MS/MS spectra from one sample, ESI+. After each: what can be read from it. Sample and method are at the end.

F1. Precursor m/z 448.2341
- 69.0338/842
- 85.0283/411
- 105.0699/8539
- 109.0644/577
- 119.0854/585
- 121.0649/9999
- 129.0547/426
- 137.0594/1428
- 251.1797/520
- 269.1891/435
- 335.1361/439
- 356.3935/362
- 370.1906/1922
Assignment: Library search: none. Candidate ion formulas, none certain: C24H34NO7+ (score 0.26, explains 87%). By mass alone: 121.0649 C8H9O+, 119.0854 C9H11+, 105.0699 C8H9+, 69.0338 C4H5O+. Eluted at 4.5 min.

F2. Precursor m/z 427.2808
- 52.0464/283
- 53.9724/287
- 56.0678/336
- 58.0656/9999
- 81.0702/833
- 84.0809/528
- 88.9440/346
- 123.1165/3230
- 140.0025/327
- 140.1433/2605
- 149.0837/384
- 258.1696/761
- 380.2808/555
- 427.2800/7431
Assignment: Ion C22H39N2O6+, likely [M+H]+ of C22H38N2O6; structure open. Eluted at 4.5 min.
Annotated peaks: 58.0656 C3H8N+; 81.0702 C6H9+; 84.0809 C5H10N+; 123.1165 C9H15+; 140.1433 C9H18N+; 258.1696 C13H24NO4+; 427.2800 C22H39N2O6+ (precursor)

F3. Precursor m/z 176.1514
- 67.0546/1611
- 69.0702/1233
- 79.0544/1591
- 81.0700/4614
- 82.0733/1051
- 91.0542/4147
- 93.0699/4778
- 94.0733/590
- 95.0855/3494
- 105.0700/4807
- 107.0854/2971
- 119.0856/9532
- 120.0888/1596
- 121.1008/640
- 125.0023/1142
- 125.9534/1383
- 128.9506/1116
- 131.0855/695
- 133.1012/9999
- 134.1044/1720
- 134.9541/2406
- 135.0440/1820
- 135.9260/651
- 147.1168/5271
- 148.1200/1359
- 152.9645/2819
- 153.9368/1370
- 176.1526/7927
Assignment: Composition C13H19+; not identified further. What was isolated is the M+1 isotope of that ion. Eluted at 4.7 min.

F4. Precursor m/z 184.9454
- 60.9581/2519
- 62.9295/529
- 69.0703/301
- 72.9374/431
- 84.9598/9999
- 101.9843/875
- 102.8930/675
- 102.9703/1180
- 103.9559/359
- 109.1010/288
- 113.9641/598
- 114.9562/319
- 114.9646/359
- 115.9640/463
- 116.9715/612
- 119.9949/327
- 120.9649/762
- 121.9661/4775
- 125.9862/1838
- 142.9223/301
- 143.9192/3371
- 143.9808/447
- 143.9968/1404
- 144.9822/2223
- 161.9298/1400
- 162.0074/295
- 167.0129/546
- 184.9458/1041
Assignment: Likely inorganic or metal-containing ion. Eluted at 4.8 min.

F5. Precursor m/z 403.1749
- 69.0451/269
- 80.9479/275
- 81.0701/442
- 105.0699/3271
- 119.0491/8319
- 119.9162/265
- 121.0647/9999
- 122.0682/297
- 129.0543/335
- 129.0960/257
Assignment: Ion C22H27O7+, likely [M+H]+ of C22H26O7; structure open. Class: Benzene and substituted derivatives. Eluted at 4.9 min.
Annotated peaks: 81.0701 C6H9+; 105.0699 C8H9+; 119.0491 C8H7O+; 121.0647 C8H9O+
Structure candidates for C22H26O7 [M+H]+, most likely first: Cc1ccc(C2OC3COC(c4ccc(CO)cc4)OC3C(C(O)CO)O2)cc1 (in silico) 0.06; Cc1ccc(C2OCC3OC(c4ccc(CO)cc4)OC(C(O)CO)C3O2)cc1 (in silico) 0.04; Cc1ccc(C(=O)OCC(O)C(O)C(O)C2COC(c3ccc(C)cc3)O2)cc1 (in silico) 0.04; other 0.86

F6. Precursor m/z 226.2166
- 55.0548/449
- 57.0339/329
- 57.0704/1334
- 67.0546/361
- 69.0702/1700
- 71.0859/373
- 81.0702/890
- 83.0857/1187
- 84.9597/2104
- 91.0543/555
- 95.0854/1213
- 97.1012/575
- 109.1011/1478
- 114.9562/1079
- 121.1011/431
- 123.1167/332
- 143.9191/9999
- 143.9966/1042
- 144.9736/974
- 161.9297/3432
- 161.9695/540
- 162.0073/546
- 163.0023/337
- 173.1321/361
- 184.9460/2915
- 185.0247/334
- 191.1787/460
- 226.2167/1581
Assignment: Ion formula probably C14H28NO+. This spectrum alone may not be enough to confirm it. Much of the strong signal is not assigned to this ion. Eluted at 5.0 min.

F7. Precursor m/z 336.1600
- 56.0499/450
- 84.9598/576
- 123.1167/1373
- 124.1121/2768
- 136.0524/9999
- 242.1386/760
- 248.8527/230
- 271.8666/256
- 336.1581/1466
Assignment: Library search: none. No formula scored well. By mass alone: 124.1121 C8H14N+, 123.1167 C9H15+. Eluted at 5.4 min.

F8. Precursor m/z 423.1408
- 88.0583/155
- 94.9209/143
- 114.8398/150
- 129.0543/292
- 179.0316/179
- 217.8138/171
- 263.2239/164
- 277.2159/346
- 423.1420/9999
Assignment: Composition C22H24NaO7+; not identified further. Another ion of the same compound would help confirm this. Eluted at 5.4 min.

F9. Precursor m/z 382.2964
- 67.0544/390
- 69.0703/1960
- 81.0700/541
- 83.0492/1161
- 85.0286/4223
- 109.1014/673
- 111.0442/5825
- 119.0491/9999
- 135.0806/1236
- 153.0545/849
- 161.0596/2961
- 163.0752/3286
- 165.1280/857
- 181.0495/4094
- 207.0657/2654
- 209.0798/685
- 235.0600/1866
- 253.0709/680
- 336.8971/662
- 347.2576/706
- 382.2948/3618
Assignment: Ion formula probably C22H40NO4+. This scan alone may not settle the call. Eluted at 5.4 min.
Annotated peaks: 69.0703 C5H9+; 81.0700 C6H9+; 83.0492 C5H7O+; 85.0286 C4H5O2+; 109.1014 C8H13+; 111.0442 C6H7O2+; 119.0491 C8H7O+; 135.0806 C9H11O+; 153.0545 C8H9O3+; 161.0596 C10H9O2+; 163.0752 C10H11O2+; 165.1280 C11H17O+; 181.0495 C9H9O4+; 347.2576 C22H35O3+; 382.2948 C22H40NO4+ (precursor)

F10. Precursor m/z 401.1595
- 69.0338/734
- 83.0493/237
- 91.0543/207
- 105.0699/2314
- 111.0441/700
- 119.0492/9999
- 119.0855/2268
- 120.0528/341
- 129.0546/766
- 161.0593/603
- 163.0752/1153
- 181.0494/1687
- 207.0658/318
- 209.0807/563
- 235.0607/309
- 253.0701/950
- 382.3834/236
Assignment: Ion C22H25O7+, likely [M+H]+ of C22H24O7; structure open. Class: Benzene and substituted derivatives. Eluted at 5.4 min.
Annotated peaks: 69.0338 C4H5O+; 105.0699 C8H9+; 111.0441 C6H7O2+; 119.0492 C8H7O+; 119.0855 C9H11+; 129.0546 C6H9O3+; 161.0593 C10H9O2+; 163.0752 C10H11O2+; 181.0494 C9H9O4+; 209.0807 C11H13O4+; 253.0701 C12H13O6+

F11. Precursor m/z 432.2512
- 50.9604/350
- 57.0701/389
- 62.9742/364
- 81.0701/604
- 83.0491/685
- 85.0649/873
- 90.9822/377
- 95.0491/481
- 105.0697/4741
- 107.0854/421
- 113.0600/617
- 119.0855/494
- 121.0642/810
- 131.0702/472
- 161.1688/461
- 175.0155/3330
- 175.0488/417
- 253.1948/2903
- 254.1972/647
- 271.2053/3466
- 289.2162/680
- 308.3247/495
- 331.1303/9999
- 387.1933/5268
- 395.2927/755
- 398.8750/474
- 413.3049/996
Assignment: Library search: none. Candidate ion formulas, none certain: C21H39NO6P+ (score 0.28, explains 83%). Losses from the precursor: C2H7N to 387.1933. By mass alone: 113.0600 C6H9O2+, 105.0697 C8H9+, 85.0649 C5H9O+, 83.0491 C5H7O+, 81.0701 C6H9+. Eluted at 5.5 min.

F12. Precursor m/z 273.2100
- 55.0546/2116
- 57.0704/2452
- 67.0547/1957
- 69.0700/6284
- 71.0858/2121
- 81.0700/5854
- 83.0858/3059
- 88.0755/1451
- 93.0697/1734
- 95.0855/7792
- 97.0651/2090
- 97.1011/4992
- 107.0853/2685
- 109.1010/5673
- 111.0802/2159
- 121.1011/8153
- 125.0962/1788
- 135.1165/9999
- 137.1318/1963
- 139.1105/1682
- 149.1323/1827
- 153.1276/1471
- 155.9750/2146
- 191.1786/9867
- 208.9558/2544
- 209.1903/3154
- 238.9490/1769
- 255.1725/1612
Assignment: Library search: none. No formula scored well. By mass alone: 137.1318 C10H17+, 109.1010 C8H13+, 97.1011 C7H13+, 95.0855 C7H11+, 83.0858 C6H11+, 81.0700 C6H9+, 71.0858 C5H11+, 69.0700 C5H9+, 67.0547 C5H7+, 57.0704 C4H9+, 55.0546 C4H7+. Eluted at 5.6 min.

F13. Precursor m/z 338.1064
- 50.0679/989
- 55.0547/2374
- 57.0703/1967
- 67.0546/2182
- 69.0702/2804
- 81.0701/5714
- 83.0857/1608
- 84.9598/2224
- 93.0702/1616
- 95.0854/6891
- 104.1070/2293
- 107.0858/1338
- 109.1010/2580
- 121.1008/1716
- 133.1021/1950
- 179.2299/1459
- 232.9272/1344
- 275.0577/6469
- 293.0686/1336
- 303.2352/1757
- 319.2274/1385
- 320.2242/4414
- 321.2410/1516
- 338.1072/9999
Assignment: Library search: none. No formula scored well. By mass alone: 121.1008 C9H13+, 109.1010 C8H13+, 107.0858 C8H11+, 104.1070 C5H14NO+, 95.0854 C7H11+, 93.0702 C7H9+, 83.0857 C6H11+, 81.0701 C6H9+, 69.0702 C5H9+, 67.0546 C5H7+, 57.0703 C4H9+, 55.0547 C4H7+. Eluted at 5.8 min.

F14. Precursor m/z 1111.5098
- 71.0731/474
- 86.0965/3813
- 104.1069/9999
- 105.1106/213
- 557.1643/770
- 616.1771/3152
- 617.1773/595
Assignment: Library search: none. No formula scored well. By mass alone: 104.1069 C5H14NO+, 86.0965 C5H12N+. Eluted at 6.3 min.

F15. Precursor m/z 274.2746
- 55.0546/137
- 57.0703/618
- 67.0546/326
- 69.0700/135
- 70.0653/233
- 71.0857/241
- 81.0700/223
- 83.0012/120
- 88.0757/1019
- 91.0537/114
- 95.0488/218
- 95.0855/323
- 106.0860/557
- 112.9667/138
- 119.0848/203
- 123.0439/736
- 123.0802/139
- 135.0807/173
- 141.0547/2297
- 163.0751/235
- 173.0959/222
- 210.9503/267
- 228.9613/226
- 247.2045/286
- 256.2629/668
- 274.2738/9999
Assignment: Composition C16H36NO2+; not identified further. Class: Fatty Acyls. Eluted at 6.5 min.
Annotated peaks: 55.0546 C4H7+; 57.0703 C4H9+; 67.0546 C5H7+; 69.0700 C5H9+; 71.0857 C5H11+; 81.0700 C6H9+; 95.0855 C7H11+; 256.2629 C16H34NO+; 274.2738 C16H36NO2+ (precursor)

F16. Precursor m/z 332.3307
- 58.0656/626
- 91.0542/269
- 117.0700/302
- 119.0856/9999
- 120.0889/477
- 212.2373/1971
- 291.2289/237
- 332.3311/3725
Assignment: Likely dodecyl-[(4-ethylphenyl)methyl]-dimethylazanium, CCCCCCCCCCCC[N+](C)(C)Cc1ccc(CC)cc1 or a close isomer (C23H42N, [M]+). Class: Benzene and substituted derivatives. Eluted at 6.7 min.
Annotated peaks: 58.0656 C3H8N+; 119.0856 C9H11+; 212.2373 C14H30N+; 332.3311 C23H42N+ (precursor)
Structure candidates for C23H42N [M]+, most likely first: dodecyl-[(4-ethylphenyl)methyl]-dimethylazanium, CCCCCCCCCCCC[N+](C)(C)Cc1ccc(CC)cc1 0.72; other 0.28

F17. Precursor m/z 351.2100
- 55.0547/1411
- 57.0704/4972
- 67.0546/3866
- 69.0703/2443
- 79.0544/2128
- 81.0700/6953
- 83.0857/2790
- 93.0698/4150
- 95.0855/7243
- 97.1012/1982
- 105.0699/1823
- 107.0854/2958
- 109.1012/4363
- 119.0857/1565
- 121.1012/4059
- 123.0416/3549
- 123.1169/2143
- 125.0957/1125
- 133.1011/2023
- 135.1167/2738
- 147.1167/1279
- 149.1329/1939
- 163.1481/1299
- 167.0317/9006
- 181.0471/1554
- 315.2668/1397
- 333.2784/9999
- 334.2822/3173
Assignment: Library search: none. No formula scored well. By mass alone: 163.1481 C12H19+, 149.1329 C11H17+, 147.1167 C11H15+, 135.1167 C10H15+, 133.1011 C10H13+, 123.1169 C9H15+, 121.1012 C9H13+, 119.0857 C9H11+, 109.1012 C8H13+, 107.0854 C8H11+, 105.0699 C8H9+, 97.1012 C7H13+, 95.0855 C7H11+, 93.0698 C7H9+, 83.0857 C6H11+, 81.0700 C6H9+, 79.0544 C6H7+, 69.0703 C5H9+, 67.0546 C5H7+, 57.0704 C4H9+, 55.0547 C4H7+. Eluted at 7.1 min.

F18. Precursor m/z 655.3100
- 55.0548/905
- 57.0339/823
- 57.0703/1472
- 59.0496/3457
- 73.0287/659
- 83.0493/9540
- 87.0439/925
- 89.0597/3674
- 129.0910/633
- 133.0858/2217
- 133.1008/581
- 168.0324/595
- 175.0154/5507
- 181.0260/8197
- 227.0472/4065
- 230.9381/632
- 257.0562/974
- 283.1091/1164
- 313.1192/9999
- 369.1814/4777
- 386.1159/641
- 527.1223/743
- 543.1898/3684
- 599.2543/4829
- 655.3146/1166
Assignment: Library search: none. Candidate ion formulas, none certain: C29H52O14P+ (score 0.53, explains 83%). The first would be C29H51O14P as [M+H]+. Under C29H52O14P+: main product ions: 369.1814 C19H30O5P+, 313.1192 C15H22O5P+, 283.1091 C14H20O4P+, 257.0562 C11H14O5P+, 227.0472 C10H12O4P+, 181.0260 C5H10O5P+, 175.0154 C6H8O4P+, 133.1008 C10H13+, 133.0858 C6H13O3+, 129.0910 C7H13O2+, 89.0597 C4H9O2+, 87.0439 C4H7O2+, 83.0493 C5H7O+, 73.0287 C3H5O2+, 59.0496 C3H7O+, 57.0703 C4H9+, 57.0339 C3H5O+, 55.0548 C4H7+. Eluted at 7.1 min.

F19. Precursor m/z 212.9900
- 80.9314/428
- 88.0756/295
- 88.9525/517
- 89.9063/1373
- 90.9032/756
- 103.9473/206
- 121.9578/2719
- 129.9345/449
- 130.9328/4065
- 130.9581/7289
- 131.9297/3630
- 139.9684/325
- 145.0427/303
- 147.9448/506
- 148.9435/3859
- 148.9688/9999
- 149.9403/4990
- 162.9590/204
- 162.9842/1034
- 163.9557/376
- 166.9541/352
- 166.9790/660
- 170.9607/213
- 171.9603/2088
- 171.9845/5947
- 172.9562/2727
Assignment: Likely inorganic or metal-containing ion. Eluted at 7.2 min.

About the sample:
Source: Mus musculus
Instrument: Q Exactive
Study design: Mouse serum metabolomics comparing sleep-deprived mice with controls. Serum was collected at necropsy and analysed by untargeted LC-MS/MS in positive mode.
This injection: strain: C57BL/6N; method: C18 reverse phase, positive mode, Q Exactive; material: serum; extract: methanol-water (4:1); treatment: sleep deprivation
Project: ONR Primary - plasma
Keywords: sleep, GNPS, plasma, metabolomics
